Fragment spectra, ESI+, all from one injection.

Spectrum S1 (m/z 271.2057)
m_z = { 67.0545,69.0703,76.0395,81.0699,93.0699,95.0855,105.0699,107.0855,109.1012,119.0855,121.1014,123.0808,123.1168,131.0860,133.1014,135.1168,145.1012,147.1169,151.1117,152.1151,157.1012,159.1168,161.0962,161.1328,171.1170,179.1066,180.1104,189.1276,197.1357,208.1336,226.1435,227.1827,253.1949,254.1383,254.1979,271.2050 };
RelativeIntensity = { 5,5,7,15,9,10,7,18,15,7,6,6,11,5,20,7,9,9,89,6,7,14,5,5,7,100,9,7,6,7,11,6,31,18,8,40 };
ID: The ion is C19H27O+. Likely class: Steroids and steroid derivatives. Elutes at 2.9 min.

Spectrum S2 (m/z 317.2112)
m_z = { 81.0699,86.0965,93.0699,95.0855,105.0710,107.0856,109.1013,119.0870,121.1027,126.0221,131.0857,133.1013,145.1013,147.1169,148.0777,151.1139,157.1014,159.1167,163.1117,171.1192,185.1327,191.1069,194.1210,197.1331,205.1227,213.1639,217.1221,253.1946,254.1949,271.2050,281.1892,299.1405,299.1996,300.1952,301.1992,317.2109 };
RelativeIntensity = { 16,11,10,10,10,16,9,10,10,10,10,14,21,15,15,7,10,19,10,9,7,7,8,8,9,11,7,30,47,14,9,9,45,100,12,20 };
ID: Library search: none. No confident formula. Precursor loses H2O to 299.1996, CH2O2 to 271.2050, CH2O2 + H2O to 253.1946. By mass alone: 159.1167 C12H15+, 147.1169 C11H15+, 145.1013 C11H13+, 107.0856 C8H11+, 81.0699 C6H9+. Elutes at 2.9 min.

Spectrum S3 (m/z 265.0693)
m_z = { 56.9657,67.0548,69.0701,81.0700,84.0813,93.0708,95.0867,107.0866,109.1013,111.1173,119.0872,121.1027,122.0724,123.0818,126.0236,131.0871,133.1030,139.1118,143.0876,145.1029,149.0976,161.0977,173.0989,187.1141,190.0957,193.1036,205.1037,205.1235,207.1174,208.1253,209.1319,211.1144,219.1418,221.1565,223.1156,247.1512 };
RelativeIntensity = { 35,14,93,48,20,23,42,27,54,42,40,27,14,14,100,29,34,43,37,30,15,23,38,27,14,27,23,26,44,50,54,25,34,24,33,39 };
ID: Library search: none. No confident formula. By mass alone: 109.1013 C8H13+, 107.0866 C8H11+, 95.0867 C7H11+, 81.0700 C6H9+, 69.0701 C5H9+. Elutes at 2.8 min.

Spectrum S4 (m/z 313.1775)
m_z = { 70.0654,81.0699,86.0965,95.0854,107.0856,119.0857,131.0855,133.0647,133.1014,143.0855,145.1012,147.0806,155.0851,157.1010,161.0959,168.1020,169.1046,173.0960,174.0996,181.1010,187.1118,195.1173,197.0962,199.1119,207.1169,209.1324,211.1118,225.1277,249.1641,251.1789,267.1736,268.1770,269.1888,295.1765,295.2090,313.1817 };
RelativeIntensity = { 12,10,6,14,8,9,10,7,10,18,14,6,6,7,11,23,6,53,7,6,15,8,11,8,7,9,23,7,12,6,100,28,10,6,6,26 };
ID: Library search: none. No confident formula. Precursor loses CH2O2 to 267.1736. By mass alone: 145.1012 C11H13+, 143.0855 C11H11+, 131.0855 C10H11+, 95.0854 C7H11+, 70.0654 C4H8N+. Elutes at 2.8 min.

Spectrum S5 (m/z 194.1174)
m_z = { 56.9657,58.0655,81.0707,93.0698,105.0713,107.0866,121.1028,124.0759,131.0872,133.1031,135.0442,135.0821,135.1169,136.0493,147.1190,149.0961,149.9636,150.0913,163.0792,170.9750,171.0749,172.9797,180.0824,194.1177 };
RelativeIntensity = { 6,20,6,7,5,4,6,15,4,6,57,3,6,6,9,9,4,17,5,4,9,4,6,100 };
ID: Ion C11H16NO2+, likely [M+H]+ of C11H15NO2; structure open. Elutes at 2.8 min.

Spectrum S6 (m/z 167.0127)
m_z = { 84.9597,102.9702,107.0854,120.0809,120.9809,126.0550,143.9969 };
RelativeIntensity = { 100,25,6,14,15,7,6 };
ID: Probably not a sample metabolite as such: calcium adduct ion, CaC5H7N2O2+. This scan alone may not settle the call. Elutes at 2.8 min.

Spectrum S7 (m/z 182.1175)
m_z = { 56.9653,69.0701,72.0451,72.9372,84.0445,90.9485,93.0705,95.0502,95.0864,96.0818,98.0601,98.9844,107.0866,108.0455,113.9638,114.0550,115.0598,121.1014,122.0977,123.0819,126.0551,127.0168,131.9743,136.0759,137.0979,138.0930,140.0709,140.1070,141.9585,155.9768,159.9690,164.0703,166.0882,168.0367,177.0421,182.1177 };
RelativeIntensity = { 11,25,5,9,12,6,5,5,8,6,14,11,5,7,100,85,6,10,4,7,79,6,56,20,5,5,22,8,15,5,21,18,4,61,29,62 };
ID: Ion C10H16NO2+, likely [M+H]+ of C10H15NO2; structure open. Elutes at 2.8 min.

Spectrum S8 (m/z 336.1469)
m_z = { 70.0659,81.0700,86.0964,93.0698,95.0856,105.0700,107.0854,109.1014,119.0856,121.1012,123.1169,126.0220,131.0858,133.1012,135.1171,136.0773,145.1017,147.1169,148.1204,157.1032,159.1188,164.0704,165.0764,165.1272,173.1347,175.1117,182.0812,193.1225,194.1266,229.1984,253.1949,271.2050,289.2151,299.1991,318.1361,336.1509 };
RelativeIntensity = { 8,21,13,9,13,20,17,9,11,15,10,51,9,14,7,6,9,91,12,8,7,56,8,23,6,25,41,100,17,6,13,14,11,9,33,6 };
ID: Best ion formula, uncertain: C14H26NO6S+. Elutes at 2.8 min.

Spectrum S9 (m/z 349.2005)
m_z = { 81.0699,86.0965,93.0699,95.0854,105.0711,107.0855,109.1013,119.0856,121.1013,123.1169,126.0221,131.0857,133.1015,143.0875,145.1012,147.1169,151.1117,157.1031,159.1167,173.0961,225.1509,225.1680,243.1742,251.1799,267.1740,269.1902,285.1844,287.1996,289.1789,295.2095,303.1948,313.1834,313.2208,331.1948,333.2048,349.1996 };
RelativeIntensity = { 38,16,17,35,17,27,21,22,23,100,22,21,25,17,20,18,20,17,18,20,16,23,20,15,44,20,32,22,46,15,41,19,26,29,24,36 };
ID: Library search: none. No confident formula. Precursor loses CH2O2 to 303.1948, C2H4O2 to 289.1789, CH2O2 + H2O to 285.1844. By mass alone: 133.1015 C10H13+, 123.1169 C9H15+, 107.0855 C8H11+, 95.0854 C7H11+, 81.0699 C6H9+. Elutes at 2.8 min.

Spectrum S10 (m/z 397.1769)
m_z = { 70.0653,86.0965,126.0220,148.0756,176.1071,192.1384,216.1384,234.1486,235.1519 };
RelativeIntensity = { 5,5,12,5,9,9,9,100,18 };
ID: Best ion formula, uncertain: C19H29N2O5S+. This scan alone may not settle the call. Elutes at 2.8 min.

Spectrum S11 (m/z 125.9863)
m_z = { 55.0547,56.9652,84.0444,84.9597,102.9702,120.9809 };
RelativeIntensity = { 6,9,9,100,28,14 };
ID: Probably not a sample metabolite as such: calcium adduct ion, CaC3H4NO2+. Elutes at 2.8 min.

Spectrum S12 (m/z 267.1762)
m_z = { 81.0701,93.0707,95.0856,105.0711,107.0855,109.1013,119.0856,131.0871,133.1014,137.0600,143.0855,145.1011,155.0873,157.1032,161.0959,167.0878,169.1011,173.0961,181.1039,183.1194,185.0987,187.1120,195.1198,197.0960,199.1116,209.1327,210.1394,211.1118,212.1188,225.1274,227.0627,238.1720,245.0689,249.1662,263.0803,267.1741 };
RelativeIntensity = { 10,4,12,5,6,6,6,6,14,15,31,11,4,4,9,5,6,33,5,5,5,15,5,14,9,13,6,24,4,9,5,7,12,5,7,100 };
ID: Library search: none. No confident formula. Precursor loses H2O to 249.1662. By mass alone: 145.1011 C11H13+, 143.0855 C11H11+, 133.1014 C10H13+, 95.0856 C7H11+, 81.0701 C6H9+. Elutes at 2.8 min.

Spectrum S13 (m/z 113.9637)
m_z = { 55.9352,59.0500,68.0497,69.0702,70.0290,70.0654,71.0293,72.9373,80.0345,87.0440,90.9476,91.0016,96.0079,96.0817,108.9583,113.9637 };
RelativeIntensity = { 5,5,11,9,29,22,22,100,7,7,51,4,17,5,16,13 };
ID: Probably not a sample metabolite as such: iron adduct ion, FeC2H4NO+. Elutes at 2.8 min.

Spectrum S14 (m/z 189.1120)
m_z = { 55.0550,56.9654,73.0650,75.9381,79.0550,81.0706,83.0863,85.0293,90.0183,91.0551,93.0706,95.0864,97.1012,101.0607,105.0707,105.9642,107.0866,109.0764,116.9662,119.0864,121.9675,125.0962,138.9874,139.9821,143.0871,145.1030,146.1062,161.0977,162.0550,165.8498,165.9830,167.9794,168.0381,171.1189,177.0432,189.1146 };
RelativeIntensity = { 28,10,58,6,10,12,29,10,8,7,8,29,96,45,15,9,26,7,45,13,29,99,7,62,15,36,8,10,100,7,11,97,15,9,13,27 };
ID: Ion C9H17O4+, likely [M+H]+ of C9H16O4; structure open. Likely class: Fatty Acyls. Elutes at 2.8 min.
Candidates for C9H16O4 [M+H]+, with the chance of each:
  Azelaic acid, O=C(O)CCCCCCCC(=O)O (0.22)
  not listed (0.78)

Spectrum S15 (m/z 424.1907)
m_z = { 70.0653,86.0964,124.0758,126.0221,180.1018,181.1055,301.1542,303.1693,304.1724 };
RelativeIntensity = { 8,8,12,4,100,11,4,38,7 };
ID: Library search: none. No confident formula. By mass alone: 86.0964 C5H12N+, 70.0653 C4H8N+. Elutes at 2.8 min.

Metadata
Sample origin: Mus musculus
Mass spectrometer: Q-Exactive
Preparation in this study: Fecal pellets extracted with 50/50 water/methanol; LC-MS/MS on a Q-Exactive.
Time: collection 6
Extract: 50/50 water/methanol
Genotype: LDLR knockout
Material: feces
Dose: 4 weeks
Medium: high-fat diet
Treatment: room air control
Cage: 12
Latitude and longitude as deposited: 32.84 N, 117.26 W
Setting: On counter
Data set: Mouse Fecal Metabolites
